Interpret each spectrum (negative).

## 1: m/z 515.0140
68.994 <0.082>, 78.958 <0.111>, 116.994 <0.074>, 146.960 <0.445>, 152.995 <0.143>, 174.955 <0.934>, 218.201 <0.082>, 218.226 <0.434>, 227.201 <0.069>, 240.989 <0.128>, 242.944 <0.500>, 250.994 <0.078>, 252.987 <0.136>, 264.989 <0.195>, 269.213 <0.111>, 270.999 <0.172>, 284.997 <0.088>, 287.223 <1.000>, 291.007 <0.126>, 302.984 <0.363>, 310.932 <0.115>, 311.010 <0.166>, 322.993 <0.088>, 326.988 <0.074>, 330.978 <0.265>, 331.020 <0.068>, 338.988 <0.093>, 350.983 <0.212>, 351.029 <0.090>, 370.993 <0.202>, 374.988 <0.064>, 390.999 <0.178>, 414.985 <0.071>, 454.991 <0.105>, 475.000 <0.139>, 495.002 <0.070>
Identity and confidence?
Reads as inorganic or metal-containing ion. This scan alone may not settle the call. The spectrum may be mixed. Observed at 390 s. Energy setting: 40.

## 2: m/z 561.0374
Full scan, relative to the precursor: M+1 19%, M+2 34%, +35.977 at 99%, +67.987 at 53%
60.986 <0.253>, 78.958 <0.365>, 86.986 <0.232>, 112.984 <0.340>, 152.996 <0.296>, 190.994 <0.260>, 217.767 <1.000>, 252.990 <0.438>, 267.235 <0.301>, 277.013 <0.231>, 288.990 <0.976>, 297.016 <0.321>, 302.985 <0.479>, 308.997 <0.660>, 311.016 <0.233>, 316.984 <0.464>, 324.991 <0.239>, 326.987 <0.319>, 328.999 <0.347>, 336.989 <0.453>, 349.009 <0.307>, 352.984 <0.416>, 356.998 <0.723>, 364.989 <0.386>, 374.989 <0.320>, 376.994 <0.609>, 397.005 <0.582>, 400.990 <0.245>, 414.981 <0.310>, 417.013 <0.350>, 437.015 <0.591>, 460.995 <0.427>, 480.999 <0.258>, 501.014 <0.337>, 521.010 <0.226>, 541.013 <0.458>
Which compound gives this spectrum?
Losses from the precursor: C2H4O2 to 501.014, C6H10O4 to 414.981. Observed at 397 s. Energy setting: 40.

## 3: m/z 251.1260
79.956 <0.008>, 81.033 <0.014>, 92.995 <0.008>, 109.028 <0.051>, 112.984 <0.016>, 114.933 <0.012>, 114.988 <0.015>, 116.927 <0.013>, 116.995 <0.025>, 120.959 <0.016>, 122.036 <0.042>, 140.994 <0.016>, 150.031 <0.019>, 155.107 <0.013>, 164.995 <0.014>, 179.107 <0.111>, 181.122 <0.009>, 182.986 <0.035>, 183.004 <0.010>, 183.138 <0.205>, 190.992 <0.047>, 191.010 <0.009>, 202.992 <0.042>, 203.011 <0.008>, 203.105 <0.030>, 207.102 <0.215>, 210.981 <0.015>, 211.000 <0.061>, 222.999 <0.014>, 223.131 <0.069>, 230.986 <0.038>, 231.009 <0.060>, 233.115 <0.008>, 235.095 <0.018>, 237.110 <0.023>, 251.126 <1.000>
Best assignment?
C12H20NaO4-; most likely C12H22O4 as [M+Na-2H]-. No structure assigned. Class: Fatty Acyls. Another ion of the same compound would help confirm this. The spectrum may be mixed. Observed at 392 s. Energy setting: 40.
Peak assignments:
  81.033 C5H5O-
  109.028 C6H5O2-
  112.984 C2H2NaO4-
  155.107 C9H15O2-
  179.107 C11H15O2-
  181.122 C11H17O2-
  183.138 C11H19O2-
  203.105 C11H16NaO2-
  223.131 C11H20NaO3-
  235.095 C11H16NaO4-
  237.110 C11H18NaO4-
  251.126 precursor

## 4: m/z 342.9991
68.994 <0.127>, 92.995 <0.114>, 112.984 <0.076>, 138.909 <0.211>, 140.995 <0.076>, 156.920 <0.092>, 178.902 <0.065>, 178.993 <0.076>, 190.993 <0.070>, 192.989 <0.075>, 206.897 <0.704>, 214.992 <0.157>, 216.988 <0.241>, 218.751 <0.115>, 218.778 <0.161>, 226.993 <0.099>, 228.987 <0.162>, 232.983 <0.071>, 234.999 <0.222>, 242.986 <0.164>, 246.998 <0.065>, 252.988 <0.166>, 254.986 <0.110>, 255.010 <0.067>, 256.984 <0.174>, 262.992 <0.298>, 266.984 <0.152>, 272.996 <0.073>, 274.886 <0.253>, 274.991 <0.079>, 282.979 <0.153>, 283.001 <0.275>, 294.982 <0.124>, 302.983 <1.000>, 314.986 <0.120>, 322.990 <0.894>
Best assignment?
Losses from the precursor: HF to 322.990. The spectrum may be mixed. Observed at 391 s. Energy setting: 40.

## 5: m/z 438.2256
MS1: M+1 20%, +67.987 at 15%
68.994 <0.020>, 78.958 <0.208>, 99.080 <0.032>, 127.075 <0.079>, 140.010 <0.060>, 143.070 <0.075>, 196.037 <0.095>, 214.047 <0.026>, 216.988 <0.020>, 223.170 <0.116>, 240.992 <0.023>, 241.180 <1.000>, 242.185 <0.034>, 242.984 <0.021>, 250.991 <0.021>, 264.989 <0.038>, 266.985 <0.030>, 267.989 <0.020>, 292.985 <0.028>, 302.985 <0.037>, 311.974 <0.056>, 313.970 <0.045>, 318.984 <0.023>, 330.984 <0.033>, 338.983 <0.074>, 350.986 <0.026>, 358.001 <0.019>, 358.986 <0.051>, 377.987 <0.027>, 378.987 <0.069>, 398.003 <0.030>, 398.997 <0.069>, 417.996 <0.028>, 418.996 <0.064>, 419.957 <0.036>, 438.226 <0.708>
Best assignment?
Probably PE 14:0, C19H38NO8P, as [M-H]-. Observed at 393 s. Energy setting: 40.
Peak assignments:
  78.958 O3P-
  127.075 C7H11O2-
  140.010 C2H7NO4P-
  143.070 C7H11O3-
  196.037 C5H11NO5P-
  223.170 C14H23O2-
  241.180 C14H25O3-
  438.226 precursor

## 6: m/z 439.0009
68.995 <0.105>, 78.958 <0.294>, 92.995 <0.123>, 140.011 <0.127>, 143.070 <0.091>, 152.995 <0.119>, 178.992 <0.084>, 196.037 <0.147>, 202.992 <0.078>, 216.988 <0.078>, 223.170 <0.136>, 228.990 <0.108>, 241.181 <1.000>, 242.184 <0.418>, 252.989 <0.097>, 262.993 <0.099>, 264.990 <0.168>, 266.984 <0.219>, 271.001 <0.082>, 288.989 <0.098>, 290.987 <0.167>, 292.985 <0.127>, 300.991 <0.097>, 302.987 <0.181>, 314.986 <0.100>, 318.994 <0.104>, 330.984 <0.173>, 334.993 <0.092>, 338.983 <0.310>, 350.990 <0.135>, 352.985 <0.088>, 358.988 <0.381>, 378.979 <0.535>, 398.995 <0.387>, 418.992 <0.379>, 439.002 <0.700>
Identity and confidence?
Losses from the precursor: HF to 418.992, C2H4O2 to 378.979. The spectrum may be mixed. Observed at 393 s. Energy setting: 40.

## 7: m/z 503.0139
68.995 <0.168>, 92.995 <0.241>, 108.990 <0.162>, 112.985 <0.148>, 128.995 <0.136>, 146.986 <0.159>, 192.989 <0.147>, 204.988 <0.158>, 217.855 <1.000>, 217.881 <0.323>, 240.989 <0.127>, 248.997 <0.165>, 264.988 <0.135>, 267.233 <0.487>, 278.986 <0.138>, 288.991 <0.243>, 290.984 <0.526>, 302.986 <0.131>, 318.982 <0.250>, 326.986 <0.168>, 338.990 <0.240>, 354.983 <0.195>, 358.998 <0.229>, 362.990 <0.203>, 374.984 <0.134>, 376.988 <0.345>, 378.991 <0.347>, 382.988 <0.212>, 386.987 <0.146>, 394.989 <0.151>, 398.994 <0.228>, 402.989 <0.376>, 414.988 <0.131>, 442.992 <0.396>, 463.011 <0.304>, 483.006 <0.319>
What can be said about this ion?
Losses from the precursor: HF to 483.006, C2H4O2 to 442.992. The spectrum may be mixed. Observed at 395 s. Energy setting: 40.

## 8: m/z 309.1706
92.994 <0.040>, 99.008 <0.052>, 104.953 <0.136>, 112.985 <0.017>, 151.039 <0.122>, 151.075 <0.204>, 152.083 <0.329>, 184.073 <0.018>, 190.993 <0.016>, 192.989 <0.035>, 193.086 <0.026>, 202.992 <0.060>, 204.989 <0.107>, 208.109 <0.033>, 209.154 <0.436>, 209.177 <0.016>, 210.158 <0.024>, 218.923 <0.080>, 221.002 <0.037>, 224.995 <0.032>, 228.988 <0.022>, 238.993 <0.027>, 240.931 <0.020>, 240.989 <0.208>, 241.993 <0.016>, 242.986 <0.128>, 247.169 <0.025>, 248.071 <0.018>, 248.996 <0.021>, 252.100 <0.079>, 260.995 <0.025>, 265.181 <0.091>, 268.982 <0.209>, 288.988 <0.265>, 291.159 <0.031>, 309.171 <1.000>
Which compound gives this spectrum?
C17H25O5-; most likely C17H26O5 as [M-H]-. No structure assigned. The spectrum may be mixed. Observed at 399 s. Energy setting: 40.
Peak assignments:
  99.008 C4H3O3-
  151.039 C8H7O3-
  151.075 C9H11O2-
  193.086 C11H13O3-
  209.154 C13H21O2-
  247.169 C16H23O2-
  265.181 C16H25O3-
  291.159 C17H23O4-
  309.171 precursor

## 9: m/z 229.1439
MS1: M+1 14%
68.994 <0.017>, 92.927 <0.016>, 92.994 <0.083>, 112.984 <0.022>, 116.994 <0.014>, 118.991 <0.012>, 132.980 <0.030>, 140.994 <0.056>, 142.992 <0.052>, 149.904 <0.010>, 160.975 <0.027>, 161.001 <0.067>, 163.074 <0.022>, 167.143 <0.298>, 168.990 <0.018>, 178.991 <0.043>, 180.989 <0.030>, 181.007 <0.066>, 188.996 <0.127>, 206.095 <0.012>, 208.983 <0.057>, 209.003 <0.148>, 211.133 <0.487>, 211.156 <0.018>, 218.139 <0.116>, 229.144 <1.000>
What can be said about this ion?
Tentatively the lipid FA 12:1;O2 (C12H22O4, [M-H]-). Observed at 390 s. Energy setting: 40.
Peak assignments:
  167.143 C11H19O-
  211.133 C12H19O3-
  229.144 precursor

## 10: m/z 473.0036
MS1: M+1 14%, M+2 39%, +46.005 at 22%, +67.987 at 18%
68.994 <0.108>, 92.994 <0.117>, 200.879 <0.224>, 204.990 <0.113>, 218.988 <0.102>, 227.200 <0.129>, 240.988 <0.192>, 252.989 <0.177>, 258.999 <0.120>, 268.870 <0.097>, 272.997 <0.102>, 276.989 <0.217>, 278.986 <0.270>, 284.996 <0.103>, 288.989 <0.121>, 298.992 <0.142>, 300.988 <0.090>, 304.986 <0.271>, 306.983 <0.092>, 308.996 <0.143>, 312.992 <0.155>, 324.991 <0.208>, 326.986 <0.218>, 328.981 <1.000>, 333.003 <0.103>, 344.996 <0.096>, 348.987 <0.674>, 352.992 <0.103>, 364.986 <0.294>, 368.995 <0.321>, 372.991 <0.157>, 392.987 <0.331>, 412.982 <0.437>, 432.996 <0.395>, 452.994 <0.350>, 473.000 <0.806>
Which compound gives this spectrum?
Reads as metal adduct ion. This scan alone may not settle the call. Observed at 392 s. Energy setting: 40.

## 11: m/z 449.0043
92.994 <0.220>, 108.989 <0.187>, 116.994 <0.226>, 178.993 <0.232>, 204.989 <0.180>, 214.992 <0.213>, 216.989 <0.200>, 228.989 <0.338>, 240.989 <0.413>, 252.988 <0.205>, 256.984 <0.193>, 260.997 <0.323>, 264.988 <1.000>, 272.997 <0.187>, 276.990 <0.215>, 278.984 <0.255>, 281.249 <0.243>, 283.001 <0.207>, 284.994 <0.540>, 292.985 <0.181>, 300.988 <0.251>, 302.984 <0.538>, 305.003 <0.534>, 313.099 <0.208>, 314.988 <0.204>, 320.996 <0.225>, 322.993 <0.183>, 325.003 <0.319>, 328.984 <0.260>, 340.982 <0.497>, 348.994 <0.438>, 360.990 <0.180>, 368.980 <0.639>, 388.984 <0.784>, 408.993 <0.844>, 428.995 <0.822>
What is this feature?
Losses from the precursor: HF to 428.995, C2H4O2 to 388.984. The spectrum may be mixed. Observed at 392 s. Energy setting: 40.

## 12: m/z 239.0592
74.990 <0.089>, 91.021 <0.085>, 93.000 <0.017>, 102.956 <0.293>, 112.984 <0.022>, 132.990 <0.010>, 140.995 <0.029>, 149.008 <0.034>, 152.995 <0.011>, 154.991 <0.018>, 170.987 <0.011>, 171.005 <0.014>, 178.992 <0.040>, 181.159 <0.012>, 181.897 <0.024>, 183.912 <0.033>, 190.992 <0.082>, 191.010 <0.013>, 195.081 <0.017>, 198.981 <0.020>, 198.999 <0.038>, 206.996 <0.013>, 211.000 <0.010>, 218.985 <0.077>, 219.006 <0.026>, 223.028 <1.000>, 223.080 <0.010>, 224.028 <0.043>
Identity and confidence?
Candidate ion formulas, none certain: C8H15O6S- 0.12. The spectrum may be mixed. Observed at 394 s. Energy setting: 40.

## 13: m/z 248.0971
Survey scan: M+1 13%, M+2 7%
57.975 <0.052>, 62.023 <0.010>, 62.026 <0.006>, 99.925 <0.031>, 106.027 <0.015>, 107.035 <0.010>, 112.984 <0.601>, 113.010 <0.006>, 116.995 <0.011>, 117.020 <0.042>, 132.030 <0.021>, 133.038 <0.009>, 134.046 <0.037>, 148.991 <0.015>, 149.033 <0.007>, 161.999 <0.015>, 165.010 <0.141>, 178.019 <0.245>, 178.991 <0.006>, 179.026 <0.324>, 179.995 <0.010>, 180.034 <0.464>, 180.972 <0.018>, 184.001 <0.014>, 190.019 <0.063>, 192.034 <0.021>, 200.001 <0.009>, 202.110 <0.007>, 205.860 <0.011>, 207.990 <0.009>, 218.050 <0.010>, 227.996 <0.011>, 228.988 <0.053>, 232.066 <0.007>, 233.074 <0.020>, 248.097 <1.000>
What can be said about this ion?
C11H14N5S-; most likely C11H15N5S as [M-H]-. No structure assigned. Class: Imidazopyrimidines. Observed at 396 s. Energy setting: 40.
Ranked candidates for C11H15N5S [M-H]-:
  43% N-(3-methylbut-2-enyl)-2-methylsulfanyl-7H-purin-6-amine, CSc1nc(NCC=C(C)C)c2[nH]cnc2n1
  9% N-(3-methylbut-2-enyl)-8-methylsulfanyl-7H-purin-6-amine, CSc1nc2ncnc(NCC=C(C)C)c2[nH]1
  48% something else
Peak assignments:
  57.975 CNS-
  134.046 C5H4N5-
  178.019 C6H4N5S-
  180.034 C6H6N5S-
  190.019 C7H4N5S-
  248.097 precursor

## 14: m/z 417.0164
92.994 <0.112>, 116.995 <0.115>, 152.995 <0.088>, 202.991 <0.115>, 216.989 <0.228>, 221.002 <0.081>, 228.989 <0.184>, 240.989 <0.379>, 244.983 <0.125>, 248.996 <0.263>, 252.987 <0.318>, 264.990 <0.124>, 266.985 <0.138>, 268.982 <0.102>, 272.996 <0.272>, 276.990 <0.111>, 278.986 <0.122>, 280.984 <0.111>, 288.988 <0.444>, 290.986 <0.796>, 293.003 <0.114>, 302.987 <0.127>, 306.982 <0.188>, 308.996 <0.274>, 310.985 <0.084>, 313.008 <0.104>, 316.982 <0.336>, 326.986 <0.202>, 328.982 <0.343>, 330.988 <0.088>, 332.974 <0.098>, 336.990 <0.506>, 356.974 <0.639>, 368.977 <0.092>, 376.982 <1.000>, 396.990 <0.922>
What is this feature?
Candidate ion formulas, none certain: C13H13N4O8S2- 0.30. The spectrum may be mixed. Observed at 398 s. Energy setting: 40.

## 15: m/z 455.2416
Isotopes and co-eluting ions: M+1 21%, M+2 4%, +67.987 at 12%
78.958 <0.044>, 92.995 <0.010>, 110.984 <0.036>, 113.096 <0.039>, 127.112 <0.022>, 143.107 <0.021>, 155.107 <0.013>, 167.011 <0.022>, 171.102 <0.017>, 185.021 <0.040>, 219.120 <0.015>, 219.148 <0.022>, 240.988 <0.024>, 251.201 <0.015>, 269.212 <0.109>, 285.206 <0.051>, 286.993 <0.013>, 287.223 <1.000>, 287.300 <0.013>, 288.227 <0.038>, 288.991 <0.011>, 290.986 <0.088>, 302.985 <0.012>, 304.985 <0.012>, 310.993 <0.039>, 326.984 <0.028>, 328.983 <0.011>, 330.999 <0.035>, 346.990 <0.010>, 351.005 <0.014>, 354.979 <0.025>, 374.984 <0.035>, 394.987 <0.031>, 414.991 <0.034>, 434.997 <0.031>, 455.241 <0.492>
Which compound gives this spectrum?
C20H40O9P-; most likely C18H37O7P as [M+CH3COO]-. No structure assigned. Class: Glycerophospholipids. Another ion of the same compound would help confirm this. Observed at 397 s. Energy setting: 40.
Peak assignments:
  78.958 O3P-
  185.021 C4H10O6P-
  269.212 C16H29O3-
  285.206 C16H29O4-
  287.223 C16H31O4-
  455.241 precursor

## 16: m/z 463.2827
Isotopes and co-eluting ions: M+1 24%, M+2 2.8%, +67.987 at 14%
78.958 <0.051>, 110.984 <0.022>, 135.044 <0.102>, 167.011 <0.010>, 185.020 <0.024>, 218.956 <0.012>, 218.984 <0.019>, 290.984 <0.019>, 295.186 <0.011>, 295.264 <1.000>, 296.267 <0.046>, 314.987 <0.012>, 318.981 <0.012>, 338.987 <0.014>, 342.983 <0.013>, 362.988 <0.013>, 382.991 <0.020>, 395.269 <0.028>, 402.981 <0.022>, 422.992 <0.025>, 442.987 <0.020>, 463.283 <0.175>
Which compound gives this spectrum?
C23H44O7P-; most likely C23H45O7P as [M-H]-. No structure assigned. Class: Glycerophospholipids. This scan alone may not settle the call. Observed at 394 s. Energy setting: 40.
Peak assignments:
  78.958 O3P-
  135.044 C8H7O2-
  295.264 C19H35O2-
  463.283 precursor

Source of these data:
Source: Edwardsiella tarda
Acquired on: Agilent 6470A
Preparation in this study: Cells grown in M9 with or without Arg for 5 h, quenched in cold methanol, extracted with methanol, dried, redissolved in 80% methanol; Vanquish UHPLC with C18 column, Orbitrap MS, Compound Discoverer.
This injection: treatment: exogenous L-arginine; strain: ATCC 15947; medium: M9 minimal medium; material: Bacterial cells; time: 5 h
Project: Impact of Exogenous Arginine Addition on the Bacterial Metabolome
